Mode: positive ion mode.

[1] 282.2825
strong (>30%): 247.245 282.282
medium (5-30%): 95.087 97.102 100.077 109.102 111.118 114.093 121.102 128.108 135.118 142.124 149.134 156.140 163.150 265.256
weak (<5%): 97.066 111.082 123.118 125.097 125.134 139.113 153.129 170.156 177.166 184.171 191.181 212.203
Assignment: Tentatively the lipid FA 18:1 amide (C18H35NO, [M+H]+). (p = 0.53). RT 2980 s.
Fragment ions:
282.282 C18H36NO+ precursor
265.256 C18H33O+ loss of NH3
247.245 C18H31+ loss of H2O + NH3
212.203 C13H26NO+ loss of C5H10
184.171 C11H22NO+ loss of C7H14
170.156 C10H20NO+
156.140 C9H18NO+
153.129 C10H17O+
149.134 C11H17+
142.124 C8H16NO+
139.113 C9H15O+
135.118 C10H15+
128.108 C7H14NO+
125.134 C9H17+
125.097 C8H13O+
123.118 C9H15+
121.102 C9H13+
114.093 C6H12NO+
111.118 C8H15+
111.082 C7H11O+
109.102 C8H13+
100.077 C5H10NO+
97.102 C7H13+
97.066 C6H9O+
95.087 C7H11+

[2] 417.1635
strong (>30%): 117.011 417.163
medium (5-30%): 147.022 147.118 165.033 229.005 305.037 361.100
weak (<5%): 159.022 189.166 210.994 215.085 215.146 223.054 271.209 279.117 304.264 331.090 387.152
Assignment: [M+H]+ of C19H30O6P2; a weak lead is CC(C)(C)c1ccc(OP2OCC3(COP(O)OC3)CO2)c(C(C)(C)C)c1 or something close to it. (p = 0.52). RT 2984 s.
Structure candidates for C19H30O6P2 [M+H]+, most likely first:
CC(C)(C)c1ccc(OP2OCC3(COP(O)OC3)CO2)c(C(C)(C)C)c1 35%
CC(C)(C)c1cccc(C(C)(C)C)c1OP1OCC2(COP(O)OC2)CO1 (in silico) 3%
something else 62%
Fragment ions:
417.163 C19H31O6P2+ precursor
387.152 C18H29O5P2+ loss of CH2O
361.100 C15H23O6P2+ loss of C4H8
331.090 C14H21O5P2+ loss of C5H10O
305.037 C11H15O6P2+
215.146 C15H19O+
215.085 C10H16O3P+
189.166 C14H21+
159.022 C6H8O3P+
147.118 C11H15+
147.022 C5H8O3P+

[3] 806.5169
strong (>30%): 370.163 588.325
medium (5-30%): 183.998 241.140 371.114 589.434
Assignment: C48H69N3NaO6+; most likely C48H69N3O6 as [M+Na]+. No structure assigned. Likely class: Benzene and substituted derivatives. A better scan would help confirm this. (p = 0.75). RT 2926 s.
Structure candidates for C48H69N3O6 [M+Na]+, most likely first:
Irganox 3114, CC(C)(C)c1cc(Cn2c(=O)n(Cc3cc(C(C)(C)C)c(O)c(C(C)(C)C)c3)c(=O)n(Cc3cc(C(C)(C)C)c(O)c(C(C)(C)C)c3)c2=O)cc(C(C)(C)C)c1O 30%
something else 70%
Fragment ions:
588.325 C36H43N3NaO3+
371.114 C27H15O2+
241.140 C8H21N2O6+
183.998 C3H3N3NaO5+

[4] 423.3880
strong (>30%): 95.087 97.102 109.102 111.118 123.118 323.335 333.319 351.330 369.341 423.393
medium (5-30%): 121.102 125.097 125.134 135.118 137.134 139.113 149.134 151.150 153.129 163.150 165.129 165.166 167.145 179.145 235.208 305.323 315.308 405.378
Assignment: Best ion formula, uncertain: C27H51O3+. (p = 0.81). RT 2961 s.
Fragment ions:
423.393 C27H51O3+ precursor
405.378 C27H49O2+ loss of H2O
369.341 C23H45O3+ loss of C4H6
351.330 C23H43O2+ loss of C4H8O
333.319 C23H41O+ loss of C4H10O2
323.335 C22H43O+
305.323 C22H41+
235.208 C16H27O+
179.145 C12H19O+
167.145 C11H19O+
165.166 C12H21+
165.129 C11H17O+
163.150 C12H19+
153.129 C10H17O+
151.150 C11H19+
149.134 C11H17+
139.113 C9H15O+
137.134 C10H17+
135.118 C10H15+
125.134 C9H17+
125.097 C8H13O+
123.118 C9H15+
121.102 C9H13+
111.118 C8H15+
109.102 C8H13+
97.102 C7H13+
95.087 C7H11+

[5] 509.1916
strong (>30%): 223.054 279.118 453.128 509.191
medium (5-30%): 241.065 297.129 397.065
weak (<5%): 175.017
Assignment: Likely metal adduct ion. (p = 0.66). RT 2995 s.

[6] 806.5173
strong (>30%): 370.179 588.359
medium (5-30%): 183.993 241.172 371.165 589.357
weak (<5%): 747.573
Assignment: C48H69N3NaO6+; most likely C48H69N3O6 as [M+Na]+. No structure assigned. Likely class: Benzene and substituted derivatives. A better scan would help confirm this. (p = 0.75). RT 2991 s.
Structure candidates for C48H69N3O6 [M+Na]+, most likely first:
Irganox 3114, CC(C)(C)c1cc(Cn2c(=O)n(Cc3cc(C(C)(C)C)c(O)c(C(C)(C)C)c3)c(=O)n(Cc3cc(C(C)(C)C)c(O)c(C(C)(C)C)c3)c2=O)cc(C(C)(C)C)c1O 30%
something else 70%
Fragment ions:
588.359 C37H47N3NaO2+

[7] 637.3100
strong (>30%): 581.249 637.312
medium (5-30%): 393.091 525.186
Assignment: Losses from the precursor: C4H8 to 581.249. Tentative formulas, best first: C29H49O15+, score 0.33. RT 2939 s.

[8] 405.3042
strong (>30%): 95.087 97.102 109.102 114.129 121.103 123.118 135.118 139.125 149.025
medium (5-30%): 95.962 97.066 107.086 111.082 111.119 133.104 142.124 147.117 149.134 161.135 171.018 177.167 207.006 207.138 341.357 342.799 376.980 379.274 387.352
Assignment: Low-mass fragments fit 114.129 C7H16N+, 111.119 C8H15+, 97.102 C7H13+. RT 2988 s.

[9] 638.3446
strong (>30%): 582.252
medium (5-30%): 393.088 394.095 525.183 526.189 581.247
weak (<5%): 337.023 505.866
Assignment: Best ion formula, uncertain: C33H54NO7P2+. This ion alone may not settle the call. Much of the strong signal is not assigned to this ion. RT 2936 s.

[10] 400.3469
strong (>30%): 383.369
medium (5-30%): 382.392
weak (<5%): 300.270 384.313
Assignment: Best ion formula, uncertain: C23H46NO4+. This ion alone may not settle the call. Much of the strong signal is not assigned to this ion. RT 2977 s.

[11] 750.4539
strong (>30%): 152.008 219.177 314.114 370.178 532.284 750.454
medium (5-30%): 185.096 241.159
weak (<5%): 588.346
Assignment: C44H61N3NaO6+; most likely C44H61N3O6 as [M+Na]+. No structure assigned. (p = 0.85). RT 2943 s.
Structure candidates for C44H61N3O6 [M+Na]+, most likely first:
CC(C)(C)c1cc(Cn2c(=O)n(Cc3cc(C(C)(C)C)c(O)c(C(C)(C)C)c3)c(=O)n(Cc3cc(C(C)(C)C)c(O)c(C(C)(C)C)c3)c2=O)ccc1O 24%
CCCCc1cc(O)ccc1Cn1c(=O)n(Cc2cc(CCCC)c(O)c(CCCC)c2)c(=O)n(Cc2cc(CCCC)c(O)c(CCCC)c2)c1=O 3%
something else 73%
Fragment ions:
750.454 C44H61N3NaO6+ precursor
152.008 C3H3N3NaO3+

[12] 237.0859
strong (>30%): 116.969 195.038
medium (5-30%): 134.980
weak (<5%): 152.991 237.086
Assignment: Probably not a sample metabolite as such: calcium adduct ion, CaC8H21O3S+. (p = 0.93). RT 2973 s.

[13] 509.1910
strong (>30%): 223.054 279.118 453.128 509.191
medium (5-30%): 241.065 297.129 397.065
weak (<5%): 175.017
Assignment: Likely metal adduct ion. (p = 0.66). RT 2929 s.

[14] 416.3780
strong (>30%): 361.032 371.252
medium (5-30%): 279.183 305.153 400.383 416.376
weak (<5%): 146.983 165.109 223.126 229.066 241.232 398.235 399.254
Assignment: Best ion formula, uncertain: C24H50NO4+. A better scan would help confirm this. Much of the strong signal is not assigned to this ion. RT 2925 s.

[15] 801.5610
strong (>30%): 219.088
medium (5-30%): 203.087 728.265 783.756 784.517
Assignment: Best ion formula, uncertain: C48H73N4O6+. This ion alone may not settle the call. (p = 0.62). RT 2936 s.
Fragment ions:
203.087 C16H11+

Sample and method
Organism: Mus musculus
MS platform: LTQ Orbitrap Velos
Preparation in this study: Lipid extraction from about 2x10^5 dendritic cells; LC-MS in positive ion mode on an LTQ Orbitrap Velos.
Time: 12 h
Treatment: West Nile virus wild type (WNV-NY)
Method: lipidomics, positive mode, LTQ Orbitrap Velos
Material: dendritic cells
Study: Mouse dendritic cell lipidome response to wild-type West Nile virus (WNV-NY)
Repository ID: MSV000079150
